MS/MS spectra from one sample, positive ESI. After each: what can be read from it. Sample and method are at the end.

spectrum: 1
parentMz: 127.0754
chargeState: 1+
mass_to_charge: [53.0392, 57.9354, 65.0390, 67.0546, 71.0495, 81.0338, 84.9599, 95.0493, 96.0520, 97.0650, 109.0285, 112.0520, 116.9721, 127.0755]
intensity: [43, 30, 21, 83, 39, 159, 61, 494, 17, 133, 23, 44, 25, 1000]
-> Likely formula C7H10O2 ([M+H]+, ion C7H11O2+). (p = 0.75). Eluted at 368 s.
Peak assignments: 53.0392: C4H5+ (C3H6O2 lost) | 65.0390: C5H5+ (C2H6O2 lost) | 67.0546: C5H7+ (C2H4O2 lost) | 71.0495: C4H7O+ (C3H4O lost) | 81.0338: C5H5O+ (C2H6O lost) | 95.0493: C6H7O+ (CH4O lost) | 97.0650: C6H9O+ (CH2O lost) | 127.0755: precursor

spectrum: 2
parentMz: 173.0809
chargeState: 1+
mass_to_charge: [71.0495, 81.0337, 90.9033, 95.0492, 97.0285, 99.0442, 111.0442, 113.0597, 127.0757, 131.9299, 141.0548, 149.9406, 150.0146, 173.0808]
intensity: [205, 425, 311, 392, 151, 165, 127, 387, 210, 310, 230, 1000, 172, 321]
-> Ion formula probably C8H13O4+. (p = 0.85). Eluted at 386 s.
Peak assignments: 71.0495: C4H7O+ (C4H6O3 lost) | 81.0337: C5H5O+ (C3H8O3 lost) | 95.0492: C6H7O+ (C2H6O3 lost) | 97.0285: C5H5O2+ (C3H8O2 lost) | 99.0442: C5H7O2+ (C3H6O2 lost) | 111.0442: C6H7O2+ (C2H6O2 lost) | 113.0597: C6H9O2+ (C2H4O2 lost) | 127.0757: C7H11O2+ (CH2O2 lost) | 141.0548: C7H9O3+ (CH4O lost) | 173.0808: precursor

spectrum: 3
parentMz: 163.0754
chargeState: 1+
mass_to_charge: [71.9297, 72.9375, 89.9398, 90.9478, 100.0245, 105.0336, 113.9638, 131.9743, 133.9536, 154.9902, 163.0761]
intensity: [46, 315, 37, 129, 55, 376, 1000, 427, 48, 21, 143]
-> The ion is C10H11O2+. Much of the strong signal is not assigned to this ion. Eluted at 382 s.

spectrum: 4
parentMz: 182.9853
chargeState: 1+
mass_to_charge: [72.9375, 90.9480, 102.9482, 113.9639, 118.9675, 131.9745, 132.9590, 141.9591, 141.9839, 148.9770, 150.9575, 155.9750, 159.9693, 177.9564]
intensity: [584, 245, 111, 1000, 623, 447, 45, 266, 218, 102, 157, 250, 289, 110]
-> Reads as inorganic or metal-containing ion. (p = 0.80). Eluted at 373 s.

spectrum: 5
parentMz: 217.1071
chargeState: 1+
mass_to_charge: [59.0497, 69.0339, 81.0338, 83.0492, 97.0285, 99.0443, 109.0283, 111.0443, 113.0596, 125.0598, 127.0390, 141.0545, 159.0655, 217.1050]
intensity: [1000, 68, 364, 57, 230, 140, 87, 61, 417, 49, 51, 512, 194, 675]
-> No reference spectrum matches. No confident formula. Low-mass fragments fit 159.0655 C7H11O4+, 141.0545 C7H9O3+, 127.0390 C6H7O3+, 113.0596 C6H9O2+, 111.0443 C6H7O2+, 99.0443 C5H7O2+, 97.0285 C5H5O2+, 83.0492 C5H7O+, 81.0338 C5H5O+, 69.0339 C4H5O+, 59.0497 C3H7O+. Eluted at 368 s.

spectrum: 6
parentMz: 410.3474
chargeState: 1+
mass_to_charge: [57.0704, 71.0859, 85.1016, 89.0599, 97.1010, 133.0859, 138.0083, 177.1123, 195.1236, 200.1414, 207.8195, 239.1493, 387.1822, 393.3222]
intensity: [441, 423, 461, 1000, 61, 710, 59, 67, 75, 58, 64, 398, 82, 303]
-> [M+NH4]+ of C21H44O6; a weak lead is 2-[2-[2-[2-(2-undecoxyethoxy)ethoxy]ethoxy]ethoxy]ethanol, CCCCCCCCCCCOCCOCCOCCOCCOCCO or something close to it. Class: Organooxygen compounds. (p = 0.57). Eluted at 380 s.
Peak assignments: 57.0704: C4H9+ | 71.0859: C5H11+ | 85.1016: C6H13+ | 97.1010: C7H13+ | 195.1236: C8H19O5+ | 239.1493: C10H23O6+ (C11H25N lost) | 393.3222: C21H45O6+ (NH3 lost)
Possible structures for C21H44O6 [M+NH4]+ (probability): 2-[2-[2-[2-(2-undecoxyethoxy)ethoxy]ethoxy]ethoxy]ethanol, CCCCCCCCCCCOCCOCCOCCOCCOCCO (0.57) | CC(C)CCCCCCCCOCCOCCOCCOCCOCCO (0.06) | CCCCCCCC(C)CCOCCOCCOCCOCCOCCO (0.05) | CCC(C)CCCCCCCOCCOCCOCCOCCOCCO (0.05) | not listed (0.27)

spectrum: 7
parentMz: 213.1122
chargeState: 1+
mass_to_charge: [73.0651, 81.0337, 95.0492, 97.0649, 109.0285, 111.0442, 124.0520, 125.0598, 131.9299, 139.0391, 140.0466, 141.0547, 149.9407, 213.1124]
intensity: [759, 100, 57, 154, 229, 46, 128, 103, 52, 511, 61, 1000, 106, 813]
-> Likely formula C11H16O4 ([M+H]+, ion C11H17O4+). (p = 0.85). Eluted at 382 s.
Peak assignments: 73.0651: C4H9O+ (C7H8O3 lost) | 81.0337: C5H5O+ (C6H12O3 lost) | 95.0492: C6H7O+ (C5H10O3 lost) | 97.0649: C6H9O+ (C5H8O3 lost) | 109.0285: C6H5O2+ (C5H12O2 lost) | 111.0442: C6H7O2+ (C5H10O2 lost) | 124.0520: C7H8O2+• | 125.0598: C7H9O2+ (C4H8O2 lost) | 139.0391: C7H7O3+ (C4H10O lost) | 141.0547: C7H9O3+ (C4H8O lost) | 213.1124: precursor

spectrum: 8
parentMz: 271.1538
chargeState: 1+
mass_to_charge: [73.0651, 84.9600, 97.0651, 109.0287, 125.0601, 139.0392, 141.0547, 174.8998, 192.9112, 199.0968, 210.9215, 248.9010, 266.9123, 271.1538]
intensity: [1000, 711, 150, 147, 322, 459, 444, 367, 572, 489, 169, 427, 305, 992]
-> Ion formula probably C14H23O5+. The call may need more than this one scan. (p = 0.57). Eluted at 389 s.
Peak assignments: 73.0651: C4H9O+ (C10H14O4 lost) | 97.0651: C6H9O+ (C8H14O4 lost) | 109.0287: C6H5O2+ (C8H18O3 lost) | 125.0601: C7H9O2+ (C7H14O3 lost) | 139.0392: C7H7O3+ (C7H16O2 lost) | 141.0547: C7H9O3+ (C7H14O2 lost) | 199.0968: C10H15O4+ (C4H8O lost) | 271.1538: precursor

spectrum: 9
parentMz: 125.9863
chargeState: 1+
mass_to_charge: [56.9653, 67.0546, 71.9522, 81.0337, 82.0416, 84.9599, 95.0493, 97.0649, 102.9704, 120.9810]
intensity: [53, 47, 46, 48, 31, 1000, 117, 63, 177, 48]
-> Reads as calcium adduct ion (CaC3H4NO2+). (p = 0.65). Eluted at 387 s.

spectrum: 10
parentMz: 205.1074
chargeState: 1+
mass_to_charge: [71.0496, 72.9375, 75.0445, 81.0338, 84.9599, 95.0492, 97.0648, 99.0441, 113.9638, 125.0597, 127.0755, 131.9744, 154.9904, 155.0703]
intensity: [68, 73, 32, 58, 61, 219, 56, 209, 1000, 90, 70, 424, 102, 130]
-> The ion is C9H17O5+. Another ion of the same compound would help confirm this. Much of the strong signal is not assigned to this ion. Eluted at 389 s.

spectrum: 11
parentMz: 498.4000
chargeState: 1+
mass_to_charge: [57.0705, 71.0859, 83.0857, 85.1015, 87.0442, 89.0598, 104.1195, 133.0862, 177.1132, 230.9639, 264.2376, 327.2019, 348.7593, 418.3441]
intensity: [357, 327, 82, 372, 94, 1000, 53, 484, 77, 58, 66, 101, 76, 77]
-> [M+NH4]+ of C25H52O8; a weak lead is CCCCCCCCCCCOCCOCCOCCOCCOCCOCCOCCO or something close to it. Class: Organooxygen compounds. (p = 0.69). Eluted at 378 s.
Peak assignments: 57.0705: C4H9+ | 71.0859: C5H11+ | 83.0857: C6H11+ | 85.1015: C6H13+ | 87.0442: C4H7O2+ | 89.0598: C4H9O2+ | 133.0862: C6H13O3+ | 177.1132: C8H17O4+ | 327.2019: C14H31O8+ (C11H25N lost)
Possible structures for C25H52O8 [M+NH4]+ (probability): CCCCCCCCCCCOCCOCCOCCOCCOCCOCCOCCO (0.69) | not listed (0.31)

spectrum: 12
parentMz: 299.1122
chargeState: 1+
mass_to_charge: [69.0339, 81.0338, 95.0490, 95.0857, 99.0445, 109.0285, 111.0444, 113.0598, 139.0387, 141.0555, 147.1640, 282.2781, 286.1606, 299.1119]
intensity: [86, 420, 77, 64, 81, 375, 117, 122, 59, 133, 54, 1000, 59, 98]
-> Ion formula probably C14H19O7+. Another ion of the same compound would help confirm this. (p = 0.57). Eluted at 369 s.
Peak assignments: 69.0339: C4H5O+ | 81.0338: C5H5O+ | 95.0490: C6H7O+ | 95.0857: C7H11+ | 99.0445: C5H7O2+ | 109.0285: C6H5O2+ (C8H14O5 lost) | 111.0444: C6H7O2+ (C8H12O5 lost) | 113.0598: C6H9O2+ (C8H10O5 lost) | 139.0387: C7H7O3+ (C7H12O4 lost) | 141.0555: C7H9O3+ (C7H10O4 lost) | 299.1119: precursor

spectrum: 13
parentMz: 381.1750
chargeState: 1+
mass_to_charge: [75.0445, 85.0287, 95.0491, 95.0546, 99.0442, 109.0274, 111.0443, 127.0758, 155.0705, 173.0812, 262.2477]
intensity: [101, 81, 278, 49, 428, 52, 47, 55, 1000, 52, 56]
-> Likely formula C16H28O10 ([M+H]+, ion C16H29O10+). (p = 0.87). Eluted at 382 s.
Peak assignments: 75.0445: C3H7O2+ | 85.0287: C4H5O2+ | 95.0491: C6H7O+ | 99.0442: C5H7O2+ | 111.0443: C6H7O2+ | 127.0758: C7H11O2+ | 155.0705: C8H11O3+ | 173.0812: C8H13O4+

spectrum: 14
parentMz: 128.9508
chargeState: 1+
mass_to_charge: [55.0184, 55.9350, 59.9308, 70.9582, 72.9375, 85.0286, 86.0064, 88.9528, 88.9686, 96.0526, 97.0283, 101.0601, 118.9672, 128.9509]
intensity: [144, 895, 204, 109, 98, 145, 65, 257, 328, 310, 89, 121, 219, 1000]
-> Reads as inorganic or metal-containing ion. A better scan would help confirm this. (p = 0.78). Eluted at 374 s.

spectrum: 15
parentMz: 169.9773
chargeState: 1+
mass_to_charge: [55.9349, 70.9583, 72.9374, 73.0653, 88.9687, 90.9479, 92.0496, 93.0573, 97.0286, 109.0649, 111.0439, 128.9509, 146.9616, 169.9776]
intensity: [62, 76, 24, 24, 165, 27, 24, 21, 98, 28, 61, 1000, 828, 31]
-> Reads as inorganic or metal-containing ion. (p = 0.80). Eluted at 367 s.

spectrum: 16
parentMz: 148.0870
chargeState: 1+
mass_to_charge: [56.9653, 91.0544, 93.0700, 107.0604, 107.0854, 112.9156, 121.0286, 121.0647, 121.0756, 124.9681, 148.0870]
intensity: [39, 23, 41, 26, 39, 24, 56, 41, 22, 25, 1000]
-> Ion formula probably C8H10N3+. Eluted at 387 s.

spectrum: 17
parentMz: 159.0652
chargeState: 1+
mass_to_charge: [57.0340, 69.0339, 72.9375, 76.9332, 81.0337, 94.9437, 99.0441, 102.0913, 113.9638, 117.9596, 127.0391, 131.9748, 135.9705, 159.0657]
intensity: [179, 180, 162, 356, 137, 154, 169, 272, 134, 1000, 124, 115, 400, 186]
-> Reads as inorganic or metal-containing ion. (p = 0.80). Eluted at 386 s.

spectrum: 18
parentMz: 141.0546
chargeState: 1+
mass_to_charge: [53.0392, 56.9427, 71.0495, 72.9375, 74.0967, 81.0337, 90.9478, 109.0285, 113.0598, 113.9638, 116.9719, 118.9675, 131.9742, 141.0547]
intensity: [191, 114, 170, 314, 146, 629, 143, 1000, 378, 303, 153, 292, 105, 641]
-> Likely formula C7H8O3 ([M+H]+, ion C7H9O3+). (p = 0.81). Eluted at 380 s.
Peak assignments: 53.0392: C4H5+ (C3H4O3 lost) | 71.0495: C4H7O+ (C3H2O2 lost) | 81.0337: C5H5O+ (C2H4O2 lost) | 109.0285: C6H5O2+ (CH4O lost) | 113.0598: C6H9O2+ (CO lost) | 141.0547: precursor

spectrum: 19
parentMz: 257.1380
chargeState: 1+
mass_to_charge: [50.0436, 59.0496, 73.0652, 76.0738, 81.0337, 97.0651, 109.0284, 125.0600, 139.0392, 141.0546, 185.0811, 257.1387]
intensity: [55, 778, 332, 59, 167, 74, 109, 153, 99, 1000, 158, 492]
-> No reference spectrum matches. Formula candidates: C13H21O5+, score 0.82. Top candidate: [M+H]+ of C13H20O5. Under C13H21O5+: peaks explained: 185.0811 C9H13O4+, 141.0546 C7H9O3+, 139.0392 C7H7O3+, 125.0600 C7H9O2+, 109.0284 C6H5O2+, 97.0651 C6H9O+, 81.0337 C5H5O+, 73.0652 C4H9O+, 59.0496 C3H7O+. Eluted at 383 s.

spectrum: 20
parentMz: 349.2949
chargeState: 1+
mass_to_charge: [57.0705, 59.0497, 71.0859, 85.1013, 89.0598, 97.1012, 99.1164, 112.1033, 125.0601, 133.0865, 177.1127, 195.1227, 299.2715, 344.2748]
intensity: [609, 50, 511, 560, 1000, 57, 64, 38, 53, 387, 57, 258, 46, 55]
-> [M+H]+ of C19H40O5; probably 2-[2-[2-(2-undecoxyethoxy)ethoxy]ethoxy]ethanol, CCCCCCCCCCCOCCOCCOCCOCCO or a near isomer. Class: Organooxygen compounds. (p = 0.71). Eluted at 379 s.
Peak assignments: 57.0705: C4H9+ | 59.0497: C3H7O+ | 71.0859: C5H11+ | 85.1013: C6H13+ | 97.1012: C7H13+ | 99.1164: C7H15+ | 125.0601: C7H9O2+ | 195.1227: C8H19O5+ (C11H22 lost)
Possible structures for C19H40O5 [M+H]+ (probability): 2-[2-[2-(2-undecoxyethoxy)ethoxy]ethoxy]ethanol, CCCCCCCCCCCOCCOCCOCCOCCO (0.71) | not listed (0.29)

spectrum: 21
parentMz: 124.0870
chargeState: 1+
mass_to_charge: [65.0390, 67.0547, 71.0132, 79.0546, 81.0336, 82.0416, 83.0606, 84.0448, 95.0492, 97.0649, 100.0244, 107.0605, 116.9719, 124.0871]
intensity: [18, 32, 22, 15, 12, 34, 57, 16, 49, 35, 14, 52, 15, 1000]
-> The ion is C6H10N3+. Eluted at 376 s.

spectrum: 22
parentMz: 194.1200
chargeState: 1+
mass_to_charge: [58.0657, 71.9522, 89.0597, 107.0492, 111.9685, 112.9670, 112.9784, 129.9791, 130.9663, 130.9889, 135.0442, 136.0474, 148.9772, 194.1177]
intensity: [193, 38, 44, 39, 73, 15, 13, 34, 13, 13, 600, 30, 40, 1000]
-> Likely formula C11H15NO2 ([M+H]+, ion C11H16NO2+). (p = 0.86). Eluted at 375 s.
Peak assignments: 58.0657: C3H8N+ (C8H8O2 lost) | 107.0492: C7H7O+ (C4H9NO lost) | 135.0442: C8H7O2+ (C3H9N lost) | 194.1177: precursor
Possible structures for C11H15NO2 [M+H]+ (probability): Butyl 4-aminobenzoate, CCCCOC(=O)c1ccc(N)cc1 (0.35) | pentyl pyridine-4-carboxylate, CCCCCOC(=O)c1ccncc1 (0.04) | not listed (0.61)

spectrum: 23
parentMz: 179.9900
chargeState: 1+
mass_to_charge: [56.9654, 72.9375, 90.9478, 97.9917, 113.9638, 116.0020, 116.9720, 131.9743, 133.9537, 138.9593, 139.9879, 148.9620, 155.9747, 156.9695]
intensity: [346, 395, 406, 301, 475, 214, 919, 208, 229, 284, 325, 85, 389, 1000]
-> Reads as inorganic or metal-containing ion. (p = 0.80). Eluted at 368 s.

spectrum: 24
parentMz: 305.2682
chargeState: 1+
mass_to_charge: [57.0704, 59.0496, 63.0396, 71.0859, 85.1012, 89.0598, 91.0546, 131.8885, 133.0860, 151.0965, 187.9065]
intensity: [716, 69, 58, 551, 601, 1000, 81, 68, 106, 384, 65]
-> [M+H]+ of C17H36O4; a weak lead is 2-[2-(2-undecoxyethoxy)ethoxy]ethanol, CCCCCCCCCCCOCCOCCOCCO or something close to it. Class: Organooxygen compounds. (p = 0.70). Eluted at 382 s.
Peak assignments: 57.0704: C4H9+ | 59.0496: C3H7O+ | 71.0859: C5H11+ | 85.1012: C6H13+ | 91.0546: C7H7+ | 151.0965: C6H15O4+ (C11H22 lost)
Possible structures for C17H36O4 [M+H]+ (probability): 2-[2-(2-undecoxyethoxy)ethoxy]ethanol, CCCCCCCCCCCOCCOCCOCCO (0.70) | 2-[2-[2-(2-methyldecoxy)ethoxy]ethoxy]ethanol, CCCCCCCCC(C)COCCOCCOCCO (0.04) | not listed (0.26)

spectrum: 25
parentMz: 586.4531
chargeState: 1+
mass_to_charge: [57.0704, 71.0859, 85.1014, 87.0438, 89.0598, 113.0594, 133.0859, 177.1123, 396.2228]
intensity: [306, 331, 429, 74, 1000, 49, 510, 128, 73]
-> [M+NH4]+ of C29H60O10; a weak lead is CCCCCCCCCCCOCCOCCOCCOCCOCCOCCOCCOCCOCCO or something close to it. Class: Organooxygen compounds. (p = 0.53). Eluted at 382 s.
Peak assignments: 57.0704: C4H9+ | 71.0859: C5H11+ | 85.1014: C6H13+ | 87.0438: C4H7O2+ | 89.0598: C4H9O2+ | 113.0594: C6H9O2+ | 133.0859: C6H13O3+ | 177.1123: C8H17O4+
Possible structures for C29H60O10 [M+NH4]+ (probability): CCCCCCCCCCCOCCOCCOCCOCCOCCOCCOCCOCCOCCO (0.53) | not listed (0.47)

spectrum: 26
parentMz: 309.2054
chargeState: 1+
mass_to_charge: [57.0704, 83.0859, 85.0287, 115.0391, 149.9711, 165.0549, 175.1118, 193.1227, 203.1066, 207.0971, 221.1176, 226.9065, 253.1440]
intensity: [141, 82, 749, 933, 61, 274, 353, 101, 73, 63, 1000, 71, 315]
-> Likely formula C18H28O4 ([M+H]+, ion C18H29O4+). (p = 0.82). Eluted at 379 s.
Peak assignments: 57.0704: C4H9+ | 83.0859: C6H11+ | 85.0287: C4H5O2+ | 115.0391: C5H7O3+ (C13H22O lost) | 165.0549: C9H9O3+ (C9H20O lost) | 175.1118: C12H15O+ (C6H14O3 lost) | 193.1227: C12H17O2+ (C6H12O2 lost) | 221.1176: C13H17O3+ (C5H12O lost) | 253.1440: C14H21O4+ (C4H8 lost)

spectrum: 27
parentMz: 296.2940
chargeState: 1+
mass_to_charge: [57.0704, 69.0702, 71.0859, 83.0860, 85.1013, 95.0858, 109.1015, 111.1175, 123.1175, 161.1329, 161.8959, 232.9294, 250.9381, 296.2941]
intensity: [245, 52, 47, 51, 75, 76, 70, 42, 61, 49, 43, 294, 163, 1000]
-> Reads as inorganic or metal-containing ion. A better scan would help confirm this. (p = 0.78). Eluted at 373 s.

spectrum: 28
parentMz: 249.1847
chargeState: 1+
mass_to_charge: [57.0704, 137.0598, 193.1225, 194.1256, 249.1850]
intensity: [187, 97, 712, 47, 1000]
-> [M+H]+ of C16H24O2, probably 3',5'-Bis(tert-butyl)-4'-hydroxyacetophenone, CC(=O)c1cc(C(C)(C)C)c(O)c(C(C)(C)C)c1. (p = 0.76). Eluted at 381 s.
Peak assignments: 57.0704: C4H9+ (C12H16O2 lost) | 137.0598: C8H9O2+ (C8H16 lost) | 193.1225: C12H17O2+ (C4H8 lost) | 249.1850: precursor
Possible structures for C16H24O2 [M+H]+ (probability): 3',5'-Bis(tert-butyl)-4'-hydroxyacetophenone, CC(=O)c1cc(C(C)(C)C)c(O)c(C(C)(C)C)c1 (0.76) | 1-(3,5-ditert-butyl-2-hydroxyphenyl)ethanone, CC(=O)c1cc(C(C)(C)C)cc(C(C)(C)C)c1O (0.03) | 7-tert-butyl-2,2,8-trimethyl-3,4-dihydrochromen-6-ol, Cc1c2c(cc(O)c1C(C)(C)C)CCC(C)(C)O2 (0.03) | not listed (0.18)

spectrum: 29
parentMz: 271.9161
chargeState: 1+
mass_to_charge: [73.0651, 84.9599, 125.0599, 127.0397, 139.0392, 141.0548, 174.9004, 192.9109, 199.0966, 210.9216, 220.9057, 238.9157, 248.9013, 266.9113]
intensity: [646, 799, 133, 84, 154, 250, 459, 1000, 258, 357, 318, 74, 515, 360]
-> Reads as inorganic or metal-containing ion. (p = 0.80). Eluted at 371 s.

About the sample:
Sample origin: Homo sapiens
Instrument: Q Exactive
Extract: 80% methanol
Time: 19:00 h
Material: saliva
Dataset: SEED - Saliva Dataset
Keywords: saliva, human, SEED
